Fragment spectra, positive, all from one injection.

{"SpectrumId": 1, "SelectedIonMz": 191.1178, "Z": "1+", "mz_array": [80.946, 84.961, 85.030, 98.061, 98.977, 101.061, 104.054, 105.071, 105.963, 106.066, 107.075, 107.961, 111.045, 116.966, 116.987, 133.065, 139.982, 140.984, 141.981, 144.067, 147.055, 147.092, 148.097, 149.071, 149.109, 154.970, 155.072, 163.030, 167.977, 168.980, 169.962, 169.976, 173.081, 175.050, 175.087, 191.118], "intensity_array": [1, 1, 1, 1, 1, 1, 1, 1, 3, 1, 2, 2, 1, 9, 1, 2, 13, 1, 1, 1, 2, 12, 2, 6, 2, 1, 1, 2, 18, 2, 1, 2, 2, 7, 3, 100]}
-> Best ion formula, uncertain: C11H15N2O+. This scan alone may not settle the call. It comes off at 1.1 min.

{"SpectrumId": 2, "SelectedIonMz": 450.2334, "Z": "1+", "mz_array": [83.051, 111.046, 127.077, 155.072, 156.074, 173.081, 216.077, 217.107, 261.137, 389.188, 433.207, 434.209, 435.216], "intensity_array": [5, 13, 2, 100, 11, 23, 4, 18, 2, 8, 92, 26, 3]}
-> Best ion formula, uncertain: C20H36NO10+. This scan alone may not settle the call. Estimated probability 0.79. It comes off at 1.0 min.
Peak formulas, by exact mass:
- 217.107 C10H17O5+
- 433.207 C20H33O10+ (loss of NH3)

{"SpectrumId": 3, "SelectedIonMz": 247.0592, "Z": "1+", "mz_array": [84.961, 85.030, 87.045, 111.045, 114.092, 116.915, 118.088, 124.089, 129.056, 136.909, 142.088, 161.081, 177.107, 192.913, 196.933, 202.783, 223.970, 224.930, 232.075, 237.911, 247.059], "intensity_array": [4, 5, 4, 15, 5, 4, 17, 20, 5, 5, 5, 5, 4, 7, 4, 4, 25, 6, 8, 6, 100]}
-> Best ion formula, uncertain: C9H12KN4O2+. Another ion of the same compound would help confirm this. It comes off at 1.0 min.

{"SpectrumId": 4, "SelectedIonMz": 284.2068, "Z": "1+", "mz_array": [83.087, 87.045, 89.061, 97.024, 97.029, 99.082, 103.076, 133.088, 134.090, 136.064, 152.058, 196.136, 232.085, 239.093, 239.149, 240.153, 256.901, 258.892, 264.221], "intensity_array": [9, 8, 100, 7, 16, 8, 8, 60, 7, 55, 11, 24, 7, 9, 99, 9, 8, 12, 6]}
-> Composition C12H30NO6+; not identified further. This scan alone may not settle the call. It comes off at 1.0 min.

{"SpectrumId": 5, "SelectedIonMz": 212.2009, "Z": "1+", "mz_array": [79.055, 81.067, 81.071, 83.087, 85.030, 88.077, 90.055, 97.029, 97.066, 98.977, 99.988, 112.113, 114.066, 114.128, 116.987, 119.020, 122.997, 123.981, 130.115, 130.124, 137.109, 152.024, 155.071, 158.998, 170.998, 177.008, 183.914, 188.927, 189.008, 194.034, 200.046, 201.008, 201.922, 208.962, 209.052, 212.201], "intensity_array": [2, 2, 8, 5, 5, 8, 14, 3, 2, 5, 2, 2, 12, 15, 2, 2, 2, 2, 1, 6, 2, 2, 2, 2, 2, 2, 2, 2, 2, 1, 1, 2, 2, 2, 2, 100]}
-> Composition C13H26NO+; not identified further. This scan alone may not settle the call. It comes off at 1.0 min.

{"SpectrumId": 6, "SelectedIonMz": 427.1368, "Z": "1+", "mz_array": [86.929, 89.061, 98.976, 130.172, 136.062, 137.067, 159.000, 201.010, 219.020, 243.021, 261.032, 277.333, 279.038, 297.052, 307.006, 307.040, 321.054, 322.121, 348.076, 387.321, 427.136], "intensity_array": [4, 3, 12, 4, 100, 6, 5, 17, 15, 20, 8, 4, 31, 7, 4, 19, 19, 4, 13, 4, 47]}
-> Best ion formula, uncertain: C18H28KO9+. Another ion of the same compound would help confirm this. Much of the strong signal is not assigned to this ion. It comes off at 0.9 min.

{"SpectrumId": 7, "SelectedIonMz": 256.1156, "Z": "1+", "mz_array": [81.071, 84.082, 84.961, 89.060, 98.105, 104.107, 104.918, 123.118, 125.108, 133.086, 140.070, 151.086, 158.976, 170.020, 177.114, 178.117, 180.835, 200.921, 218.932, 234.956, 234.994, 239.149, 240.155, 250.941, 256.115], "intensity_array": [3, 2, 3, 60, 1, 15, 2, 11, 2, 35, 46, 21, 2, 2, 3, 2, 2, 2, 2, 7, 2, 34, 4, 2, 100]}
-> Ion C10H19NNaO5+, likely [M+Na]+ of C10H19NO5; structure open. This scan alone may not settle the call. Estimated probability 0.85. It comes off at 0.9 min.
Peak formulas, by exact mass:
- 81.071 C6H9+
- 89.060 C4H9O2+
- 104.107 C5H14NO+
- 140.070 C7H10NO2+
- 256.115 C10H19NNaO5+ (precursor)

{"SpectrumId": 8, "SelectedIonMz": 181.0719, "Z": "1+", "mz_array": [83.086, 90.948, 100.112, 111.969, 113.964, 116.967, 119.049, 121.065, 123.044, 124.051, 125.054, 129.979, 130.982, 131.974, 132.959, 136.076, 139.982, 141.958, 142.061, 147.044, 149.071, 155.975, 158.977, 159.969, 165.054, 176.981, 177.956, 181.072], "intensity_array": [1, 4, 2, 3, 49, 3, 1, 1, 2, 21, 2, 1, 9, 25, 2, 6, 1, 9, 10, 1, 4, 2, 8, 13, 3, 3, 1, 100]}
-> Composition C7H9N4O2+; not identified further. It comes off at 1.0 min.

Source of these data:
Organism or sample type: Homo sapiens
Acquired on: Q Exactive
Study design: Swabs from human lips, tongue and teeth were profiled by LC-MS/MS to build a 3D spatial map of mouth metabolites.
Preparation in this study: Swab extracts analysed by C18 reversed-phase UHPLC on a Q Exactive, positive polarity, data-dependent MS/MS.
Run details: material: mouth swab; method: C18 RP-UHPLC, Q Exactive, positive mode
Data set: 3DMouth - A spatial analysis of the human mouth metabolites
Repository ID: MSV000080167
